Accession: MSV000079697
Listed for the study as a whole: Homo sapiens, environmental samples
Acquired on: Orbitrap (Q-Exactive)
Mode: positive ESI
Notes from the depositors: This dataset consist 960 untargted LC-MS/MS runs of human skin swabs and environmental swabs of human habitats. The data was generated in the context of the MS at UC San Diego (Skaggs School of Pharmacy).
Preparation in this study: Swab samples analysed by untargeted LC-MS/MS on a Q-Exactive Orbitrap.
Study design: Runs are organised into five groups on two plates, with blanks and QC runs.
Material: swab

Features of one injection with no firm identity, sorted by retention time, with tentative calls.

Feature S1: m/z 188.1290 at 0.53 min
strong (>30%): 142.1225 [C8H16NO+ (loss of CH2O2)] 99.0444 [C5H7O2+ (loss of C4H11NO)] 87.0445 [C4H7O2+ (loss of C5H11NO)] 115.0391 [C5H7O3+ (loss of C4H11N)] 86.0969 [C5H12N+ (loss of C4H6O3)] 95.0495 [C6H7O+ (loss of C3H11NO2)]
medium (5-30%): 162.0570 90.9482 153.0930 172.0990 188.1280 [precursor] 86.0605 [C4H8NO+ (loss of C5H10O2)] 81.0704 [C6H9+ (loss of C3H9NO3)] 111.0444 [C6H7O2+ (loss of C3H11NO)] 144.1021 [C7H14NO2+ (loss of C2H4O)] 125.0598 [C7H9O2+ (loss of C2H9NO)] 154.0860 [C8H12NO2+ (loss of CH6O)] 109.0650 [C7H9O+ (loss of C2H9NO2)] 84.9602 124.0761 [C7H10NO+ (loss of C2H8O2)] 97.0654 [C6H9O+ (loss of C3H9NO2)] 83.0505 111.0806 [C7H11O+ (loss of C2H7NO2)] 143.0701 [C7H11O3+ (loss of C2H7N)] 171.0644 153.0552 101.0612 170.0834
-> C9H18NO3+; most likely C9H17NO3 as [M+H]+. No structure assigned.

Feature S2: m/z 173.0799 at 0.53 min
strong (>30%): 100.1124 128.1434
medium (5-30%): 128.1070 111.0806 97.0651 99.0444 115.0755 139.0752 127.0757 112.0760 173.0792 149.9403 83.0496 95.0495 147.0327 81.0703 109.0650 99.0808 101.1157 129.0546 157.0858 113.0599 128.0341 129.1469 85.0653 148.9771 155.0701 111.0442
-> Ion formula C8H13O4+; adduct and structure open. Much of the strong signal is not assigned to this ion.

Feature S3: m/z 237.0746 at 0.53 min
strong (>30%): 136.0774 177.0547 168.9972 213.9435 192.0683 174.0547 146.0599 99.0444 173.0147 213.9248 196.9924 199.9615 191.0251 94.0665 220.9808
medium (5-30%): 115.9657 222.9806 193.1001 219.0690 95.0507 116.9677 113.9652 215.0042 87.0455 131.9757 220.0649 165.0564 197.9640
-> Neutral losses: C2H4O2 to 177.0547. Small ions: 99.0444 C5H7O2+.
